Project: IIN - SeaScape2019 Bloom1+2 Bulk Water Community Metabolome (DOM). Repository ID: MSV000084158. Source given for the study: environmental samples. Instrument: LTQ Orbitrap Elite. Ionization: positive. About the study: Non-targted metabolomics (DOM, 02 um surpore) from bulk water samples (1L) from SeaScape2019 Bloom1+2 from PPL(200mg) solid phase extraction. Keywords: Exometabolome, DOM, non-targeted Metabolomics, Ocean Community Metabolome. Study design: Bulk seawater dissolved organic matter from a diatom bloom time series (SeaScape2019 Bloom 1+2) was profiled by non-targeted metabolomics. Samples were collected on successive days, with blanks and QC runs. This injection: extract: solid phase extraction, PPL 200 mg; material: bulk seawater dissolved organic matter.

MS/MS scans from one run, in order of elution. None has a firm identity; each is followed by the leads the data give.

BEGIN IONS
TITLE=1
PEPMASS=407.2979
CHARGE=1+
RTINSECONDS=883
57.033 95 C3H5O+
59.049 40 C3H7O+
69.069 3
75.044 2
81.069 20 C6H9+
87.043 1
87.080 2
97.064 12 C6H9O+
99.080 49 C6H11O+
101.096 6 C6H13O+
109.065 2
109.101 1
115.075 68 C6H11O2+
117.090 26 C6H13O2+
119.085 2
133.101 2
145.101 2
157.122 100 C9H17O2+
161.096 3
175.133 3
193.049 2
227.106 1
257.154 2
347.185 2
371.185 2
375.176 2
389.201 2
407.294 2 C21H43O7+ precursor
END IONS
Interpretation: Tentatively C=CCOCC(C)OCC(C)OCC(C)OCC(C)OCC(C)OCC(C)O (C21H42O7, [M+H]+). Class: Organooxygen compounds.
Structure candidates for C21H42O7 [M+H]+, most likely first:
  C=CCOCC(C)OCC(C)OCC(C)OCC(C)OCC(C)OCC(C)O 0.54
  other 0.46

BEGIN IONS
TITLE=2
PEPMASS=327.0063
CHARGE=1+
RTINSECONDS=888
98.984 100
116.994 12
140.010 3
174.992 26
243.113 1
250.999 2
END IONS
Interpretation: Ion formula probably C9H19Cl3O4P+. Class: Organic phosphoric acids and derivatives.
Structure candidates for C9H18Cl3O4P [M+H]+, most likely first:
  Tris(1-chloro-2-propyl)phosphate, CC(CCl)OP(=O)(OC(C)CCl)OC(C)CCl 0.30
  Tris(2-chloropropyl) phosphate, CC(Cl)COP(=O)(OCC(C)Cl)OCC(C)Cl 0.04
  other 0.66

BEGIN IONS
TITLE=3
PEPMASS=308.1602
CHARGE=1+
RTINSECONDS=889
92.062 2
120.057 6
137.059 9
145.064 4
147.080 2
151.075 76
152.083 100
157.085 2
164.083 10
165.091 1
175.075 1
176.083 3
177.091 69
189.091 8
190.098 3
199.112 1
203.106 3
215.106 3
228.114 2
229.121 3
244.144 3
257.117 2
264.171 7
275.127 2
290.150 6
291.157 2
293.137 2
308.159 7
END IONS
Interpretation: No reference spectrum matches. Formula: undetermined. Fragments with one fitting formula: 151.075 C9H11O2+, 137.059 C8H9O2+.

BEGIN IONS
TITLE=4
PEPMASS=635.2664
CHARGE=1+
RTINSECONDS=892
149.023 56 C8H5O3+
149.097 3
166.087 3
171.044 7 C11H7O2+
189.054 32 C11H9O3+
193.049 28 C10H9O4+
207.065 58 C11H11O4+
233.081 8 C13H13O4+
247.096 9 C14H15O4+
251.092 5
255.085 23 C12H15O6+
265.107 6
295.117 100 C15H19O6+
313.125 6
323.148 64 C17H23O6+
341.065 12 C18H13O7+
355.081 9 C19H15O7+
359.080 4
385.090 17 C20H17O8+
399.107 4
403.100 5 C20H19O9+
413.124 4
443.132 20 C23H23O9+
457.148 10 C24H25O9+
471.165 4
501.175 15 C26H29O10+
519.180 5
559.218 5
END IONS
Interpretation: Ion formula probably C32H43O13+. Another ion of the same compound would help confirm this.

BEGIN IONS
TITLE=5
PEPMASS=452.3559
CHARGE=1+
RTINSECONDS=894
54.066 3
57.034 32 C3H5O+
59.049 12 C3H7O+
81.070 7 C6H9+
95.085 3
99.080 37 C6H11O+
101.096 6 C6H13O+
109.101 4
115.075 22 C6H11O2+
117.090 16 C6H13O2+
121.101 3
147.117 3
149.023 13
150.027 8
157.122 100 C9H17O2+
175.133 5 C9H19O3+
189.053 11
190.058 7
193.049 46
194.052 37
215.144 3
233.080 5
234.085 7
278.099 3
335.164 3
394.122 9
425.029 4
434.320 3
END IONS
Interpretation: Ion C23H50NO7+, likely [M+NH4]+ of C23H46O7; structure open. Class: Organooxygen compounds.

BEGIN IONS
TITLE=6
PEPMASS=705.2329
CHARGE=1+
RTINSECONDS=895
123.080 3
143.159 3
149.023 6 C8H5O3+
156.102 12
189.054 3 C11H9O3+
193.049 14 C10H9O4+
207.068 4
227.052 27 C8H12NaO6+
237.073 6 C10H14NaO5+
255.084 41 C10H16NaO6+
295.116 13 C15H19O6+
325.053 7 C12H14NaO9+
353.084 31 C14H18NaO9+
353.155 18 C16H26NaO7+
375.067 13 C16H16NaO9+
375.139 20 C18H24NaO7+
393.152 19 C20H25O8+
403.173 4 C22H27O7+
423.123 4
441.137 12 C20H25O11+
451.158 5 C22H27O10+
473.141 20 C22H26NaO10+
491.151 69 C22H28NaO11+
501.178 9 C17H34NaO15+
507.320 3
589.150 41 C26H30NaO14+
589.225 24
705.234 100 C32H42NaO16+ precursor
END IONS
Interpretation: Ion C32H42NaO16+, likely [M+Na]+ of C32H42O16; structure open.

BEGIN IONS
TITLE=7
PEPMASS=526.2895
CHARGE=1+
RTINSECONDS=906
93.069 1
98.096 25 C6H12N+
112.112 3
121.100 2
148.111 1
150.127 3
163.111 2
181.085 2
192.138 2
210.148 5 C12H20NO2+
255.174 4 C18H23O+
274.180 3
281.189 4
290.116 3
290.211 2
299.200 14 C20H27O2+
308.125 9 C12H23NO6P+
313.215 3
346.175 1
372.157 2
388.187 7 C18H31NO6P+
392.294 12
410.304 52
428.315 28 C27H42NO3+
446.328 3
490.271 11 C27H41NO5P+
508.281 100 C27H43NO6P+
526.291 15 C27H45NO7P+ precursor
END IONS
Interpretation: Ion C27H45NO7P+, likely [M+H]+ of C27H44NO7P; structure open.

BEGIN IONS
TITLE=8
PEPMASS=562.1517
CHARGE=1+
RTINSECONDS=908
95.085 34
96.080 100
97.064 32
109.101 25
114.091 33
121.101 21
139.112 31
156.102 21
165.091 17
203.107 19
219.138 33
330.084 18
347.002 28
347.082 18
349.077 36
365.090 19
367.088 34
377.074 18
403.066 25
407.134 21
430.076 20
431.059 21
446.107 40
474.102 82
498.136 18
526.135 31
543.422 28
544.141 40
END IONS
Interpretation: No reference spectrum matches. Formula: undetermined. Losses from the precursor: H2O to 544.141, CH2O2 + H2O to 498.136. Fragments with one fitting formula: 156.102 C8H14NO2+, 121.101 C9H13+, 114.091 C6H12NO+, 109.101 C8H13+, 97.064 C6H9O+, 96.080 C6H10N+, 95.085 C7H11+.

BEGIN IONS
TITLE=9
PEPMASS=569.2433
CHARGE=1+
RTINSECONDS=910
86.096 24 C5H12N+
107.049 10 C7H7O+
142.068 8 C7H12NS+
146.009 6 C5H8NS2+
153.065 12 C7H9N2O2+
173.009 30 C7H9OS2+
185.038 8
192.138 32 C12H18NO+
194.153 40 C12H20NO+
214.035 7
220.133 46 C13H18NO2+
221.128 9 C12H17N2O2+
224.110 7 C12H18NOS+
226.125 21 C12H20NOS+
253.100 11
254.120 22 C13H20NO2S+
258.097 100 C12H20NOS2+
264.133 7 C13H18N3O3+
286.092 40 C13H20NO2S2+
292.128 34 C14H18N3O4+
299.124 35 C14H23N2OS2+
305.099 6 C20H17OS+
324.101 9 C14H18N3O4S+
325.066 7 C14H17N2O3S2+
327.119 23
355.114 6 C16H23N2O3S2+
410.155 22 C19H28N3O3S2+
438.151 12
END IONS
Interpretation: Ion C26H41N4O6S2+, likely [M+H]+ of C26H40N4O6S2; structure open.

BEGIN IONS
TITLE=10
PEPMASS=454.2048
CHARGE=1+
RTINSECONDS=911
95.085 8 C7H11+
107.085 8 C8H11+
121.065 13 C8H9O+
121.101 10 C9H13+
125.096 8 C8H13O+
133.100 11 C10H13+
135.116 14 C10H15+
145.100 11 C11H13+
147.080 26 C10H11O+
147.117 10 C11H15+
149.132 12 C11H17+
159.080 8 C11H11O+
161.132 11 C12H17+
165.090 8 C10H13O2+
171.117 10 C13H15+
173.132 14 C13H17+
175.147 13 C13H19+
185.131 10 C14H17+
187.148 51 C14H19+
210.148 7 C12H20NO2+
225.163 8 C17H21+
227.179 27 C17H23+
245.189 38 C17H25O+
255.210 12 C19H27+
299.236 11
351.269 10
418.309 20
436.320 100
END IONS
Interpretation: The ion is C22H32NO9+. Another ion of the same compound would help confirm this.

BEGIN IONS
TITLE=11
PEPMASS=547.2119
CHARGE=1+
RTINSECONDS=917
149.023 11 C8H5O3+
189.055 2 C11H9O3+
207.065 15 C11H11O4+
247.095 2 C14H15O4+
265.106 1 C14H17O5+
271.154 1
300.971 1
323.149 7 C17H23O6+
345.131 1
355.080 4 C19H15O7+
413.123 1
438.966 1
461.141 3
466.962 2
471.164 2 C25H27O9+
547.214 100 C28H35O11+ precursor
END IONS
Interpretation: Ion formula probably C28H35O11+.

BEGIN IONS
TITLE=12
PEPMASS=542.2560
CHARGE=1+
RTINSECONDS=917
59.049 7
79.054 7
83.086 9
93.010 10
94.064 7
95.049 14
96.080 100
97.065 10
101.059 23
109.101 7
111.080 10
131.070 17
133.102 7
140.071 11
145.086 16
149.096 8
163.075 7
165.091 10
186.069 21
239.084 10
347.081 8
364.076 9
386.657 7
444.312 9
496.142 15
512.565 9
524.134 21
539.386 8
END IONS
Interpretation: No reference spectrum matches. Formula: undetermined. Fragments with one fitting formula: 140.071 C7H10NO2+, 111.080 C7H11O+, 109.101 C8H13+, 101.059 C5H9O2+, 96.080 C6H10N+, 95.049 C6H7O+, 94.064 C6H8N+, 79.054 C6H7+, 59.049 C3H7O+.

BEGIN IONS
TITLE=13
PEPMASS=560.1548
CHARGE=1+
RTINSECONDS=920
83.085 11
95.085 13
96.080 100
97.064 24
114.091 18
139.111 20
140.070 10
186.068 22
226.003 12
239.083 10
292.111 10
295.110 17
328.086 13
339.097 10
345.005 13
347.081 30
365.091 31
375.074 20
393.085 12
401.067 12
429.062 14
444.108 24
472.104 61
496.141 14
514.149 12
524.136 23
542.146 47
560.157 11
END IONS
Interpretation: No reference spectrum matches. Ranked ion formulas (unconfirmed): C30H27ClN3O6+ (100% of fragment height). Losses from the precursor: H2O to 542.146, 2 H2O to 524.136, CH2O2 to 514.149, CH2O2 + H2O to 496.141. Fragments with one fitting formula: 140.070 C7H10NO2+, 139.111 C9H15O+, 114.091 C6H12NO+, 97.064 C6H9O+, 96.080 C6H10N+, 95.085 C7H11+, 83.085 C6H11+.

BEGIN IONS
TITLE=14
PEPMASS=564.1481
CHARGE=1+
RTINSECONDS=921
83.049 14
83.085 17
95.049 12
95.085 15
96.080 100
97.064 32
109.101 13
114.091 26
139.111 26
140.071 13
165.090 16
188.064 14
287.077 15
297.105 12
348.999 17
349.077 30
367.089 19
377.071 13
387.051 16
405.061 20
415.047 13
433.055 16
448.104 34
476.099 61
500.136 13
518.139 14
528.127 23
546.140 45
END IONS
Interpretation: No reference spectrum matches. Formula: undetermined. Losses from the precursor: H2O to 546.140, 2 H2O to 528.127. Fragments with one fitting formula: 139.111 C9H15O+, 114.091 C6H12NO+, 109.101 C8H13+, 97.064 C6H9O+, 96.080 C6H10N+, 95.085 C7H11+, 95.049 C6H7O+, 83.085 C6H11+, 83.049 C5H7O+.

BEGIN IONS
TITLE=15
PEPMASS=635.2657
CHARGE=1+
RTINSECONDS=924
149.023 97 C8H5O3+
171.044 10 C11H7O2+
189.054 46 C11H9O3+
193.049 61 C10H9O4+
207.065 51 C11H11O4+
233.079 12 C13H13O4+
247.096 16 C14H15O4+
251.090 5 C13H15O5+
255.084 48
265.106 10 C14H17O5+
295.117 100 C15H19O6+
309.132 22 C16H21O6+
323.148 84 C17H23O6+
341.064 29 C18H13O7+
353.157 17
355.081 8 C19H15O7+
385.091 41 C20H17O8+
393.116 5 C19H21O9+
399.106 5 C21H19O8+
403.101 12 C20H19O9+
403.171 17
421.184 10 C22H29O8+
443.132 57 C23H23O9+
457.145 6
501.174 11 C26H29O10+
519.182 31
563.378 11
635.262 48 C32H43O13+ precursor
END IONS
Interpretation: Ion formula probably C32H43O13+. Another ion of the same compound would help confirm this.

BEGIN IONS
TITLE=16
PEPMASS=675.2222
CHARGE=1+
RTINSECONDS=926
117.054 5 C5H9O3+
131.071 3 C6H11O3+
149.024 3 C8H5O3+
193.049 6 C10H9O4+
207.063 8
217.085 5 C13H13O3+
220.097 4
227.053 5 C8H12NaO6+
255.086 5
275.128 2
323.074 5
323.148 21 C17H23O6+
344.186 2
345.131 3
363.140 20 C17H24NaO7+
373.091 2
375.069 4 C18H15O9+
375.139 8
411.128 4 C19H23O10+
421.148 4 C21H25O9+
449.181 4
461.141 49 C21H26NaO10+
471.158 5
473.140 3 C22H26NaO10+
559.140 7 C25H28NaO13+
559.216 21 C29H35O11+
589.156 2
675.223 100 C31H40NaO15+ precursor
END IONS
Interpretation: Ion C31H40NaO15+, likely [M+Na]+ of C31H40O15; structure open.

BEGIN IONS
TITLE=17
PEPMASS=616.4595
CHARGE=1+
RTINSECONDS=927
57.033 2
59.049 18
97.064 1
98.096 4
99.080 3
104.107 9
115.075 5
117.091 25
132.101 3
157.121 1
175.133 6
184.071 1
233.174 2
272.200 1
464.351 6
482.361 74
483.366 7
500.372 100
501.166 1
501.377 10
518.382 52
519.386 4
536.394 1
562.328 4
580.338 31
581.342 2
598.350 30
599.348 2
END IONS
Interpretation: The ion is C30H66NO11+.

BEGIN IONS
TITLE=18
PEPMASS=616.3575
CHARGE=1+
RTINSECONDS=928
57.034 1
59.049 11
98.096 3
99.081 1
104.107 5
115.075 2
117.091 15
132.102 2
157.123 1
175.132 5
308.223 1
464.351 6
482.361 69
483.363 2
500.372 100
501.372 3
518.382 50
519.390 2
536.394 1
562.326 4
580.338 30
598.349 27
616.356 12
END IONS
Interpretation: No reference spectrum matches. Ranked ion formulas (unconfirmed): C33H55KNO7+ (95% of fragment height); C32H55ClNO8+ (95% of fragment height). Losses from the precursor: H2O to 598.349, 2 H2O to 580.338, H3PO4 to 518.382. Fragments with one fitting formula: 117.091 C6H13O2+, 104.107 C5H14NO+, 59.049 C3H7O+.

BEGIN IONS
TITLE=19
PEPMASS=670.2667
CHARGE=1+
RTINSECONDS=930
64.054 5
68.050 5
135.081 6
143.034 17 C6H7O4+
147.807 5
149.023 23 C8H5O3+
157.049 35 C7H9O4+
185.081 12 C9H13O4+
189.213 5
193.049 50 C10H9O4+
207.065 23 C11H11O4+
217.086 5 C13H13O3+
235.096 13 C13H15O4+
235.241 5 C17H31+
237.074 6 C12H13O5+
255.086 12 C12H15O6+
260.900 5
275.128 6 C16H19O4+
295.118 16
323.147 22 C17H23O6+
351.179 9 C19H27O6+
377.122 100 C19H21O8+
393.118 9 C19H21O9+
408.184 5 C17H30NO10+
449.182 20
508.346 15
599.186 5
642.200 5
END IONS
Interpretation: Ion C31H44NO15+, likely [M+NH4]+ of C31H40O15; structure open.
